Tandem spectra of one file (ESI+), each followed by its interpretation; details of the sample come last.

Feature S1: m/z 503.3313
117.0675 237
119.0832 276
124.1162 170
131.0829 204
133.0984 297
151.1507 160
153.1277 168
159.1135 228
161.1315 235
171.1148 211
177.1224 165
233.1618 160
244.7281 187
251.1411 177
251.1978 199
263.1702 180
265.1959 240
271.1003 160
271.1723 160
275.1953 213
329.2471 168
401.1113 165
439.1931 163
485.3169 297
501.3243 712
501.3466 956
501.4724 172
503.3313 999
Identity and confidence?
Ion formula probably C28H48NaO6+. This scan alone may not settle the call. RT 9.2 min.

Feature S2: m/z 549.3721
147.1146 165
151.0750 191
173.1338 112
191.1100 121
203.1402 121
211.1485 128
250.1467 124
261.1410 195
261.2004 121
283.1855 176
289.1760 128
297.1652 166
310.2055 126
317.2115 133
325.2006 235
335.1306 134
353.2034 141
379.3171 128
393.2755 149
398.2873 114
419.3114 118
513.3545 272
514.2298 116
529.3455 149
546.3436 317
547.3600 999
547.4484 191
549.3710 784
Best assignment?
Small ions: 151.0750 C9H11O2+. RT 9.3 min.

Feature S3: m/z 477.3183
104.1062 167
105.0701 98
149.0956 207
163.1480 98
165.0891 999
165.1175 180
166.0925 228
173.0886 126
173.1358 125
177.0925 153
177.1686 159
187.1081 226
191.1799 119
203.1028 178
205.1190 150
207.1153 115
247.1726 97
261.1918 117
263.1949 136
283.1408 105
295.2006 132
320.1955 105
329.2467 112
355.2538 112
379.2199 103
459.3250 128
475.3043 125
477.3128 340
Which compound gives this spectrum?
Small ions: 163.1480 C12H19+, 149.0956 C10H13O+, 104.1062 C5H14NO+. Possible markers: 104.1062 (choline). RT 9.4 min.

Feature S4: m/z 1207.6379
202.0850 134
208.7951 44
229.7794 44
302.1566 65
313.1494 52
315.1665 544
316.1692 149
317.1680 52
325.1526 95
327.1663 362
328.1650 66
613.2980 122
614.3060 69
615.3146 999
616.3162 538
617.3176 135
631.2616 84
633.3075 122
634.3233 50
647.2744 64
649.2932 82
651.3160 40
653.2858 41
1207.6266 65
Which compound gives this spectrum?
Composition C66H88N8NaO12+; not identified further. Another ion of the same compound would help confirm this. Much of the strong signal is not assigned to this ion. RT 9.6 min.

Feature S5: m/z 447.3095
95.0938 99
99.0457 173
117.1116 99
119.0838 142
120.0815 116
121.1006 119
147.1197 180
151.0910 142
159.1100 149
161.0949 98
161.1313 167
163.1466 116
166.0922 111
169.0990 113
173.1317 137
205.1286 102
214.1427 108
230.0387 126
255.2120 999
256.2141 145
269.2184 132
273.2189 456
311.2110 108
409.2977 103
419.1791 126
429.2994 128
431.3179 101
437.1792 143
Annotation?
Mass differences fit H2O to 429.2994. Small ions: 173.1317 C13H17+, 121.1006 C9H13+. RT 9.7 min.

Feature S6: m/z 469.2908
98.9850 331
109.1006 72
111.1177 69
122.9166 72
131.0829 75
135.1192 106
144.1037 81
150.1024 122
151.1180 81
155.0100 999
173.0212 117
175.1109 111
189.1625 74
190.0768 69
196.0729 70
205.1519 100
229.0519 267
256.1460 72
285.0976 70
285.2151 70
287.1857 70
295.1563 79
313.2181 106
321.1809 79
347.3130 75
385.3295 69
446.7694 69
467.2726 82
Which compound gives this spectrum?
Ion formula probably C22H46O8P+. Confidence 0.58. RT 9.8 min.
Peak formulas, by exact mass: m/z 109.1006 C8H13+; m/z 150.1024 C10H14O+•; m/z 155.0100 C3H8O5P+; m/z 173.0212 C3H10O6P+; m/z 175.1109 C12H15O+; m/z 189.1625 C14H21+; m/z 321.1809 C15H30O5P+

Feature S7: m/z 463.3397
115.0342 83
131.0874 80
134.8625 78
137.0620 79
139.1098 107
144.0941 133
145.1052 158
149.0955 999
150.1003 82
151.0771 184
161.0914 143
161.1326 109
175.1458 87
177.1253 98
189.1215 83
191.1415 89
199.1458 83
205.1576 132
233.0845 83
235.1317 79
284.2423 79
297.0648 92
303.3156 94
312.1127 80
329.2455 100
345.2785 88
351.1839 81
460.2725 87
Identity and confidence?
Ion formula probably C28H47O5+. Confidence 0.76. RT 9.8 min.
Peak formulas, by exact mass: m/z 149.0955 C10H13O+; m/z 161.1326 C12H17+; m/z 191.1415 C13H19O+; m/z 205.1576 C14H21O+; m/z 235.1317 C14H19O3+; m/z 329.2455 C22H33O2+; m/z 345.2785 C23H37O2+

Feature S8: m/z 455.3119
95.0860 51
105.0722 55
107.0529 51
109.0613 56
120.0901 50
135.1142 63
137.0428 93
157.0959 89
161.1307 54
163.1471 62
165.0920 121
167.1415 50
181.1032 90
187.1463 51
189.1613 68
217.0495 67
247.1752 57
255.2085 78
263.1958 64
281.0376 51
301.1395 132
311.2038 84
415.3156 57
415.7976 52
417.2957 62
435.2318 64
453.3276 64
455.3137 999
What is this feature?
Ion formula probably C27H44NaO4+. RT 9.9 min.

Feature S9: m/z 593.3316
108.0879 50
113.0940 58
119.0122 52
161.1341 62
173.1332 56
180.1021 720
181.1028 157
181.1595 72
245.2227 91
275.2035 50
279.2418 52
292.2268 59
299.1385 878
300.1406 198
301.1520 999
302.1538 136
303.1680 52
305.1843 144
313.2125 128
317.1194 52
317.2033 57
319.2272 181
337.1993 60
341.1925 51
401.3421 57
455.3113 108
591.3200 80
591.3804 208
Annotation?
Ion C33H45N4O6+, likely [M+H]+ of C33H44N4O6; structure open. RT 10.0 min.

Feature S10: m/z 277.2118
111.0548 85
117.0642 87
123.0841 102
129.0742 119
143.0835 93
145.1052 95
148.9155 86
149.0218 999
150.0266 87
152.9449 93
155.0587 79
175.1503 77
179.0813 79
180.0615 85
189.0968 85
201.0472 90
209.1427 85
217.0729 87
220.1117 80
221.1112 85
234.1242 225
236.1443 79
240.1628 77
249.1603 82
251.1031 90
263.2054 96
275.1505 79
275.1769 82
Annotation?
No annotation. RT 11.1 min.

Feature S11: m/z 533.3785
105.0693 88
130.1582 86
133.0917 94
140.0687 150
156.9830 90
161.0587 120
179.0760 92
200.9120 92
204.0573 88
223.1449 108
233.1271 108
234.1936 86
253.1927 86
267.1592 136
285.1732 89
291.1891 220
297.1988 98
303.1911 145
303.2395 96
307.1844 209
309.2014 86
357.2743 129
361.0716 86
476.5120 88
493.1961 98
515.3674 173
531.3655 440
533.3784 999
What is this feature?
Mass differences fit H2O to 515.3674. Small ions: 130.1582 C8H20N+, 105.0693 C8H9+. RT 11.2 min.

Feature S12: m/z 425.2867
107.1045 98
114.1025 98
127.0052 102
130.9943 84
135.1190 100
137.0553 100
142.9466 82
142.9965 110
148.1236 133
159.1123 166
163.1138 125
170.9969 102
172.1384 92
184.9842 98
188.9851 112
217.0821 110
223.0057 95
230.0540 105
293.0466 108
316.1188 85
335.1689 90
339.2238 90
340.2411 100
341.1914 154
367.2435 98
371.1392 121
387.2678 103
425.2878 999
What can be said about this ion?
Ion formula probably C22H42NaO6+. Another ion of the same compound would help confirm this. RT 12.0 min.

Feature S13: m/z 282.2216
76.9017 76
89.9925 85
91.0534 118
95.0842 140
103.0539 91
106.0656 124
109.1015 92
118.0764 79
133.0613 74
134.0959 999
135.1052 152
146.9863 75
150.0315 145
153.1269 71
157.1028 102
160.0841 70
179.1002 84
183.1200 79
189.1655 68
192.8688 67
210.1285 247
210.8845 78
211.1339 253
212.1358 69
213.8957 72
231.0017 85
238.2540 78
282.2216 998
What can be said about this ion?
Tentatively DBDPA, CC(C)(C)c1ccc(Nc2ccc(C(C)(C)C)cc2)cc1 or a related isomer (C20H27N, [M+H]+). This scan alone may not settle the call. Confidence 0.66. RT 12.2 min.
Peak formulas, by exact mass: m/z 91.0534 C7H7+; m/z 95.0842 C7H11+; m/z 103.0539 C8H7+; m/z 106.0656 C7H8N+; m/z 109.1015 C8H13+; m/z 134.0959 C9H12N+; m/z 211.1339 C15H17N+•; m/z 282.2216 precursor
Structure candidates for C20H27N [M+H]+, most likely first: 36% DBDPA, CC(C)(C)c1ccc(Nc2ccc(C(C)(C)C)cc2)cc1; 9% N-phenyl-4-(2,4,4-trimethylpentan-2-yl)aniline, CC(C)(C)CC(C)(C)c1ccc(Nc2ccccc2)cc1; 55% none of these

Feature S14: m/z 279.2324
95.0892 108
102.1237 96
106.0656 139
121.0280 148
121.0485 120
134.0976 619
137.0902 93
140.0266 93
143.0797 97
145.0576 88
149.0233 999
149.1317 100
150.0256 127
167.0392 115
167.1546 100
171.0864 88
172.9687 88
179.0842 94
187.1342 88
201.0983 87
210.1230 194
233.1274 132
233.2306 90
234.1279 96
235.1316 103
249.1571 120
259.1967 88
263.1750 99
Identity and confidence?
Small ions: 149.1317 C11H17+. RT 12.2 min.

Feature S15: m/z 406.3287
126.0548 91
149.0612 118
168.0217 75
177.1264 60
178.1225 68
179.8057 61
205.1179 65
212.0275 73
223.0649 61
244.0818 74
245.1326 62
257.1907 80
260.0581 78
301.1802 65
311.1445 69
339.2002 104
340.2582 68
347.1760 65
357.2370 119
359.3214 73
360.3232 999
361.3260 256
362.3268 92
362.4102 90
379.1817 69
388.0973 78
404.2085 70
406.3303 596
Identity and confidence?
Ion formula probably C25H44NO3+. This scan alone may not settle the call. RT 12.6 min.

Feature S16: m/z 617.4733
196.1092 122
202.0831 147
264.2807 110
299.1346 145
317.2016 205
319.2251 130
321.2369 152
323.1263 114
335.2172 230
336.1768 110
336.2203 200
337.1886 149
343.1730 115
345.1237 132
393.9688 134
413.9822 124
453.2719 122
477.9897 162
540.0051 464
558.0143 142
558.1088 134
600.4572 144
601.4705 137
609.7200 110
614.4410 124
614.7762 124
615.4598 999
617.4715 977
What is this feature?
Ion formula probably C36H66NaO6+. RT 12.6 min.

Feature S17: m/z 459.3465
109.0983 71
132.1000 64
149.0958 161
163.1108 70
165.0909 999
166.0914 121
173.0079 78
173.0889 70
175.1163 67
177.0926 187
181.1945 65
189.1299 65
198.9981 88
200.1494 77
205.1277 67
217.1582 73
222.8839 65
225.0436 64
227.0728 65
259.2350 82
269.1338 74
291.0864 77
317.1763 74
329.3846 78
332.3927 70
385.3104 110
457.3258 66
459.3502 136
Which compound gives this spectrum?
Ion formula probably C29H47O4+. This scan alone may not settle the call. Confidence 0.81. RT 12.7 min.
Peak formulas, by exact mass: m/z 149.0958 C10H13O+; m/z 163.1108 C11H15O+; m/z 165.0909 C10H13O2+; m/z 181.1945 C13H25+; m/z 217.1582 C15H21O+; m/z 459.3502 precursor

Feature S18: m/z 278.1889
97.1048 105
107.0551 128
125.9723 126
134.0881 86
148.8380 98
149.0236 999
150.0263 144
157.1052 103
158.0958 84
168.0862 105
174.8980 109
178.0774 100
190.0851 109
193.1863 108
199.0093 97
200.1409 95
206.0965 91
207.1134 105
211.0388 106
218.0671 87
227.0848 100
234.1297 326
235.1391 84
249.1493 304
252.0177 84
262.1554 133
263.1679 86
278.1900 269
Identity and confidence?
Ion formula probably C20H24N+. This scan alone may not settle the call. Much of the strong signal is not assigned to this ion. RT 12.8 min.

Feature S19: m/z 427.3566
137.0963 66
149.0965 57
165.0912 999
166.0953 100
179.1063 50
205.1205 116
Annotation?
Composition C29H47O2+; not identified further. This scan alone may not settle the call. Confidence 0.93. RT 13.0 min.
Peak formulas, by exact mass: m/z 137.0963 C9H13O+; m/z 149.0965 C10H13O+; m/z 165.0912 C10H13O2+; m/z 179.1063 C11H15O2+

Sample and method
Listed for the study as a whole: Homo sapiens, Rattus norvegicus
Instrument: maXis
Preparation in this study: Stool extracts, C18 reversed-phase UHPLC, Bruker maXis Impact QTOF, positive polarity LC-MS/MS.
Material: stool
Method: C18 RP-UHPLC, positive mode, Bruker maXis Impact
Project: Global Stool Dataset - C18-LC-MS/MS Positive polarity
